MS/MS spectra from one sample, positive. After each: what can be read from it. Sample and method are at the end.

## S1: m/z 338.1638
79.0544 3; 81.0335 2; 81.0701 9 "C6H9+"; 83.0855 5 "C6H11+"; 93.0700 9 "C7H9+"; 95.0495 2; 95.0855 13 "C7H11+"; 107.0855 8 "C8H11+"; 108.0115 7 "C2H6NO2S+"; 109.1010 6 "C8H13+"; 117.0695 3; 121.1013 3; 126.0220 100 "C2H8NO3S+"; 135.1167 3; 149.1328 23 "C11H17+ loss of C3H11NO6S"; 167.1426 4; 176.1468 2; 177.1270 20 "C12H17O+ loss of C2H11NO5S"; 195.1380 2; 302.1416 7 "C14H24NO4S+ loss of 2 H2O"; 320.1530 5 "C14H26NO5S+ loss of H2O"; 338.1630 25 "C14H28NO6S+ precursor"
-> C14H28NO6S+; most likely C14H27NO6S as [M+H]+. No structure assigned. Confidence 0.74. It comes off at 3.3 min.

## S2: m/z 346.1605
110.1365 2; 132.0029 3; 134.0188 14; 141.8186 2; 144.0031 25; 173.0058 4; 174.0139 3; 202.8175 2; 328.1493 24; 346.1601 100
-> Losses from the precursor: H2O to 328.1493. Tentative formulas, best first: C16H29NO3PS+ (83% of fragment height). It comes off at 3.8 min.

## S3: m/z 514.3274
120.9656 4; 143.8658 4; 145.9978 6 "C2H6NNaO3P+"; 176.9924 44 "C3H7NaO5P+"; 195.0027 7 "C3H9NaO6P+"; 389.0543 4; 400.8295 4; 427.5263 4; 453.2742 13 "C23H43NaO5P+ loss of C2H7NO"; 471.2840 100 "C23H45NaO6P+ loss of C2H5N"; 496.3987 6; 514.3265 14 "C25H50NNaO6P+ precursor"
-> Likely the lipid LPE O-20:2 (C25H50NO6P, [M+Na]+). Confidence 0.79. It comes off at 5.8 min.

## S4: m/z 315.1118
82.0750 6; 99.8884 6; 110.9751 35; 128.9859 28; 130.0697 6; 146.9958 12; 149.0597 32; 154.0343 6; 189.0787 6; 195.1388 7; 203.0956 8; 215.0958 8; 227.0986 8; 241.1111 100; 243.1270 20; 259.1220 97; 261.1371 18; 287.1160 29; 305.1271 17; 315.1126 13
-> Losses from the precursor: CO to 287.1160, C2H2O3 to 241.1111. It comes off at 4.0 min.

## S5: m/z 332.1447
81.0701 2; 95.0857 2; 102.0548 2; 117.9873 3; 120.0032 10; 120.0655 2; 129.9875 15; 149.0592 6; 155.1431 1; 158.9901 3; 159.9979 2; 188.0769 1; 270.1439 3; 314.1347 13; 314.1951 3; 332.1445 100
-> Losses from the precursor: H2O to 314.1347. Fragments with one fitting formula: 120.0655 C4H10NO3+, 102.0548 C4H8NO2+, 95.0857 C7H11+, 81.0701 C6H9+. Tentative formulas, best first: C15H27NO3PS+ (90% of fragment height). It comes off at 3.7 min.

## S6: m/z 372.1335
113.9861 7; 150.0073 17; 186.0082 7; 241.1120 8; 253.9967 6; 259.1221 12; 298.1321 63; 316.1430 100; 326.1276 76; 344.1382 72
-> Losses from the precursor: CO to 344.1382, CH2O2 to 326.1276, C2H2O3 to 298.1321. It comes off at 3.7 min.

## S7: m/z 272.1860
76.0395 74 "C2H6NO2+ loss of C12H20O2"; 81.0700 76 "C6H9+ loss of C8H17NO4"; 91.0542 8 "C7H7+ loss of C7H19NO4"; 93.0700 8 "C7H9+ loss of C7H17NO4"; 95.0855 100 "C7H11+ loss of C7H15NO4"; 97.1009 5 "C7H13+ loss of C7H13NO4"; 105.0700 6 "C8H9+ loss of C6H17NO4"; 109.1012 14 "C8H13+ loss of C6H13NO4"; 119.0858 12 "C9H11+ loss of C5H15NO4"; 133.1011 9 "C10H13+ loss of C4H13NO4"; 137.1326 66 "C10H17+ loss of C4H9NO4"; 144.0658 5 "C6H10NO3+ loss of C8H16O"; 151.1483 7 "C11H19+ loss of C3H7NO4"; 155.1429 51 "C10H19O+ loss of C4H7NO3"; 161.1322 33 "C12H17+ loss of C2H9NO4"; 179.1429 21 "C12H19O+ loss of C2H7NO3"; 183.1376 4; 192.9105 5; 195.1382 4 "C12H19O2+ loss of C2H7NO2"; 197.1539 5 "C12H21O2+ loss of C2H5NO2"; 208.1698 19 "C13H22NO+ loss of CH2O2 + H2O"; 226.1792 7 "C13H24NO2+ loss of CH2O2"; 254.1752 33 "C14H24NO3+ loss of H2O"; 272.1871 43 "C14H26NO4+ precursor"
-> A weak lead: FA 12:1;O amide of glycine, C14H25NO4, [M+H]+. Confidence 0.64. It comes off at 3.9 min.

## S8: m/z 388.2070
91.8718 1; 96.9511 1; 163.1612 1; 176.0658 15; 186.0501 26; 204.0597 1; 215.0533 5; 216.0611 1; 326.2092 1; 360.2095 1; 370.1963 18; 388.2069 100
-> Losses from the precursor: H2O to 370.1963. Tentative formulas, best first: C19H35NO3PS+ (88% of fragment height). It comes off at 4.5 min.

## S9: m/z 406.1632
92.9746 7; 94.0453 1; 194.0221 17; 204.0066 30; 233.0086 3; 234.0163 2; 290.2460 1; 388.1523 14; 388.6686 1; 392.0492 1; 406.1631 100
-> Losses from the precursor: H2O to 388.1523. Tentative formulas, best first: C18H29ClNO7+ (71% of fragment height). It comes off at 4.3 min.

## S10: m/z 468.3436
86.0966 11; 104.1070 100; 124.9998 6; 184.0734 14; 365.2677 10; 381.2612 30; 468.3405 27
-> Tentative formulas, best first: C25H46N3O5+ (81% of fragment height). If right, neutral C25H45N3O5, [M+H]+. Assuming C25H46N3O5+: peaks explained: 365.2677 C22H37O4+, 104.1070 C5H14NO+, 86.0966 C5H12N+. It comes off at 4.7 min.

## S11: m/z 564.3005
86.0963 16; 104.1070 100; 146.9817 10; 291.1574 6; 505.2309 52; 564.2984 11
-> Fragments with one fitting formula: 104.1070 C5H14NO+, 86.0963 C5H12N+. Often a marker: 104.1070 (choline), 86.0963 (leucine or isoleucine immonium); isomers are possible. It comes off at 4.5 min.

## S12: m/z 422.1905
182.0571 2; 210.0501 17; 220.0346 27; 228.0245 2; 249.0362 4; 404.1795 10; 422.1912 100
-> Losses from the precursor: H2O to 404.1795. Tentative formulas, best first: C18H29N3NaO7+ (100% of fragment height). It comes off at 4.5 min.

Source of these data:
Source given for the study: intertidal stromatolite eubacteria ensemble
Mass spectrometer: Q Exactive
Preparation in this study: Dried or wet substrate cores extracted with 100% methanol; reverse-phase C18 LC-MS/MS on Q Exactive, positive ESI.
Setting: Inflow of pool
Core depth: middle
Time: day 1
Method: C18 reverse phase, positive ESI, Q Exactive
Material: stromatolite substrate core
Extract: methanol (100%)
Study: South African (Nov 2018) and San Diego (Jan 2019) stromatolites tissue/substrate only ESI+
